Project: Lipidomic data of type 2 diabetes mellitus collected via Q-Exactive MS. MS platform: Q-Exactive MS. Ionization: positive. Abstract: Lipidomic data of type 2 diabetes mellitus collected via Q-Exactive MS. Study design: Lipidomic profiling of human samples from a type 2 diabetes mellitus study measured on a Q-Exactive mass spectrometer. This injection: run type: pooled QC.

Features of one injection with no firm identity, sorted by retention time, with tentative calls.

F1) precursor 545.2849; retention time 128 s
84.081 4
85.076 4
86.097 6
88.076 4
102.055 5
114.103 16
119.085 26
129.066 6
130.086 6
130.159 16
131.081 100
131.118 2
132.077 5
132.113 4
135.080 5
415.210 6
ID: Small ions: 131.081 C5H11N2O2+, 130.159 C8H20N+, 130.086 C6H12NO2+, 129.066 C5H9N2O2+, 119.085 C9H11+, 114.103 C5H12N3+, 102.055 C4H8NO2+, 86.097 C5H12N+. No formula scored well. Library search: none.

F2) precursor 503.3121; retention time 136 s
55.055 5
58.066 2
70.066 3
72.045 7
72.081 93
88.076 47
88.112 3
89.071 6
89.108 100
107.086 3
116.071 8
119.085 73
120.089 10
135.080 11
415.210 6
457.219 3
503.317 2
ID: Small ions: 135.080 C9H11O+, 119.085 C9H11+, 116.071 C5H10NO2+, 89.108 C4H13N2+, 89.071 C3H9N2O+, 88.076 C4H10NO+, 72.081 C4H10N+, 72.045 C3H6NO+, 55.055 C4H7+. Candidate ion formulas, none certain: C28H43N2O6+, score 0.12. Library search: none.

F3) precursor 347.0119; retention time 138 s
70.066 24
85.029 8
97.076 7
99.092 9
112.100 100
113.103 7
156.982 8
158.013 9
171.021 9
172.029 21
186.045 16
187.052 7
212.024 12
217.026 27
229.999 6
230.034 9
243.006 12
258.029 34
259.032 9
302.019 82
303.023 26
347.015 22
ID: Likely iron adduct ion: FeC11H17NO6S+. (p = 0.74)

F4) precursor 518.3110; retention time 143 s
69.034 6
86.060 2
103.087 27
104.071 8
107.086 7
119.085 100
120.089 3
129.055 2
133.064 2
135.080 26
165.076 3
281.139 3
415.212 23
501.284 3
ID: Small ions: 119.085 C9H11+, 107.086 C8H11+, 104.071 C4H10NO2+, 103.087 C4H11N2O+, 69.034 C4H5O+. No formula scored well. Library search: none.

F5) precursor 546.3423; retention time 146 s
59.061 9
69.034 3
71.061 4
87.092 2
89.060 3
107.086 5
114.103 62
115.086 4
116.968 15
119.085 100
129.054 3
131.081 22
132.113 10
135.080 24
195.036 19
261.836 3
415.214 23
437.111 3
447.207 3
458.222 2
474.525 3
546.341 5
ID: Small ions: 135.080 C9H11O+, 132.113 C5H14N3O+, 131.081 C5H11N2O2+, 119.085 C9H11+, 114.103 C5H12N3+, 107.086 C8H11+, 59.061 C2H7N2+. No formula scored well. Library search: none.

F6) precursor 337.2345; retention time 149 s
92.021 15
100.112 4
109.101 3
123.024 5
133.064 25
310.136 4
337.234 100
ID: Best ion formula, uncertain: C18H34NaO4+. Another ion of the same compound would help confirm this.

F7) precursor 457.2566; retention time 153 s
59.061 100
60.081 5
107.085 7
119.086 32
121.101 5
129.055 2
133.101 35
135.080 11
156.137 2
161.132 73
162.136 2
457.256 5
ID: Small ions: 135.080 C9H11O+, 133.101 C10H13+, 121.101 C9H13+, 119.086 C9H11+, 107.085 C8H11+. No formula scored well. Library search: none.

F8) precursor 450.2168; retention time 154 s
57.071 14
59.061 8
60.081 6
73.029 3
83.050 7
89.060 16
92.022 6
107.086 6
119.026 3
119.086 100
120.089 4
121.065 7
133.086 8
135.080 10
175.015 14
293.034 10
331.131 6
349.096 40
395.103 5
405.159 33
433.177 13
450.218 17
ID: Small ions: 133.086 C6H13O3+, 121.065 C8H9O+, 119.086 C9H11+, 107.086 C8H11+, 89.060 C4H9O2+, 83.050 C5H7O+, 60.081 C3H10N+, 59.061 C2H7N2+. Commonly read as 89.060 (polyethylene glycol unit), though other structures fit. No formula scored well. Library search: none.

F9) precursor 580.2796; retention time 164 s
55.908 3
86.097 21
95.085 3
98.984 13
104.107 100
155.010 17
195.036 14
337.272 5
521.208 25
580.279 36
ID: Tentatively the lipid LPC 20:5 (C28H48NO7P, [M+K]+). (p = 0.58).
Fragment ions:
  m/z 86.097 C5H12N+
  m/z 104.107 C5H14NO+
  m/z 521.208 C25H39KO7P+ (C3H9N lost)
  m/z 580.279 C28H48KNO7P+ precursor

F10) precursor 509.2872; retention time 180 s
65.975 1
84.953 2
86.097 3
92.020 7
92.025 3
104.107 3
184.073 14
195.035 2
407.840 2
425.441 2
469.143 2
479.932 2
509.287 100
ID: Small ions: 104.107 C5H14NO+, 86.097 C5H12N+. Commonly read as 104.107 (choline), though other structures fit. No formula scored well. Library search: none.

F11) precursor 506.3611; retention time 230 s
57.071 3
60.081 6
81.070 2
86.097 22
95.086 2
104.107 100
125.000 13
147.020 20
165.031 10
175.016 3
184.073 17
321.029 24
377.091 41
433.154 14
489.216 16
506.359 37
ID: Likely the lipid LPC O-18:2 (C26H52NO6P, [M+H]+). (p = 0.73).
Fragment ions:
  m/z 60.081 C3H10N+
  m/z 86.097 C5H12N+
  m/z 104.107 C5H14NO+
  m/z 125.000 C2H6O4P+
  m/z 147.020 C5H8O3P+
  m/z 165.031 C5H10O4P+
  m/z 184.073 C5H15NO4P+
  m/z 506.359 C26H53NO6P+ precursor

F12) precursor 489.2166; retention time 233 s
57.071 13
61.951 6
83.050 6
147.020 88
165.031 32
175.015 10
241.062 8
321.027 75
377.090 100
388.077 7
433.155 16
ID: Losses from the precursor: C4H8 to 433.155. Small ions: 83.050 C5H7O+. No formula scored well. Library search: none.

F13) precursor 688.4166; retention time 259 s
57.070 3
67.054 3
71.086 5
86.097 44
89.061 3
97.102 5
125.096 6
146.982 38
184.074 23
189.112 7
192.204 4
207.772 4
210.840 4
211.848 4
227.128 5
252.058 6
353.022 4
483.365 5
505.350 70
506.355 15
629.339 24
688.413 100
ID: Small ions: 125.096 C8H13O+, 97.102 C7H13+, 86.097 C5H12N+, 71.086 C5H11+. Candidate ion formulas, none certain: C33H64NNaO10P+, score 0.29. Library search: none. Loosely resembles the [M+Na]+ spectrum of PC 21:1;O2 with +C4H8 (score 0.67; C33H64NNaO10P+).

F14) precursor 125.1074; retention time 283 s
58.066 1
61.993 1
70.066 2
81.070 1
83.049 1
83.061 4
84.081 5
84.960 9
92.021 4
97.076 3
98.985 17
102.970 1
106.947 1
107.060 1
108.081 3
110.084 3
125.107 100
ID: Best ion formula, uncertain: C7H13N2+.

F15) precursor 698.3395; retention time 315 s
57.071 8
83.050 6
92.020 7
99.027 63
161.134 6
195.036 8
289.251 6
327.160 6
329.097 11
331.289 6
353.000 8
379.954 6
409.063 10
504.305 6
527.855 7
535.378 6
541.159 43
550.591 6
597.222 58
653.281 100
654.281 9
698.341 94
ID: Small ions: 83.050 C5H7O+. No formula scored well. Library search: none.

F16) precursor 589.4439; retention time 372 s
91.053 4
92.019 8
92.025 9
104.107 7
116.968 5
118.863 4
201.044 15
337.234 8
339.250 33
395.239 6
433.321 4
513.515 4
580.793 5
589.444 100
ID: Best ion formula, uncertain: C34H62NaO6+.

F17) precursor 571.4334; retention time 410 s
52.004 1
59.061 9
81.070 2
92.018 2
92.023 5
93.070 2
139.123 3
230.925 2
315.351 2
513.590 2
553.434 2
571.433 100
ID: Best ion formula, uncertain: C34H60NaO5+. Another ion of the same compound would help confirm this.

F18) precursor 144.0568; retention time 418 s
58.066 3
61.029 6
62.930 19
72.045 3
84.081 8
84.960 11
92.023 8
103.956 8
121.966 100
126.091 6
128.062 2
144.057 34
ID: Small ions: 84.081 C5H10N+. No formula scored well. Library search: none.

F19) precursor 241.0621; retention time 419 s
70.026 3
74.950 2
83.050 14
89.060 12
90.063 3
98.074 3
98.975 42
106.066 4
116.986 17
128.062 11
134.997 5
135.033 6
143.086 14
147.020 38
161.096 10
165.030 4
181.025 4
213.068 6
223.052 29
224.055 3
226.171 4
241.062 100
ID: Losses from the precursor: H2O to 223.052, CO to 213.068, HPO3 to 161.096, H3PO4 to 143.086. Small ions: 143.086 C11H11+, 89.060 C4H9O2+, 83.050 C5H7O+. Commonly read as 89.060 (polyethylene glycol unit), though other structures fit. No formula scored well. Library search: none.

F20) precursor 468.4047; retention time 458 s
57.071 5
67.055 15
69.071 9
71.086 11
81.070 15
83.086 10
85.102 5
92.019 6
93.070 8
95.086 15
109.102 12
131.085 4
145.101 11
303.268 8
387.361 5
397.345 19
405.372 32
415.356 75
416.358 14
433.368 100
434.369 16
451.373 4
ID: Best ion formula, uncertain: C28H54NO4+. (p = 0.80).
Fragment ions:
  m/z 57.071 C4H9+
  m/z 67.055 C5H7+
  m/z 69.071 C5H9+
  m/z 71.086 C5H11+
  m/z 81.070 C6H9+
  m/z 83.086 C6H11+
  m/z 85.102 C6H13+
  m/z 93.070 C7H9+
  m/z 95.086 C7H11+
  m/z 109.102 C8H13+
  m/z 131.085 C10H11+
  m/z 145.101 C11H13+
  m/z 433.368 C28H49O3+ (H2O + NH3 lost)

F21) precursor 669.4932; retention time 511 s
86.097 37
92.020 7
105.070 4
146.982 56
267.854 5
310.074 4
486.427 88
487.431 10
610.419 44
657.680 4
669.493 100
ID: Best ion formula, uncertain: C35H71N2NaO6P+.

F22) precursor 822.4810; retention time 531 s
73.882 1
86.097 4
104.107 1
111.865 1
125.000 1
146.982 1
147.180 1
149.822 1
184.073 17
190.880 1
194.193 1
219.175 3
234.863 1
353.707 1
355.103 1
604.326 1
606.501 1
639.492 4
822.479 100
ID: Small ions: 104.107 C5H14NO+, 86.097 C5H12N+. No formula scored well. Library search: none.
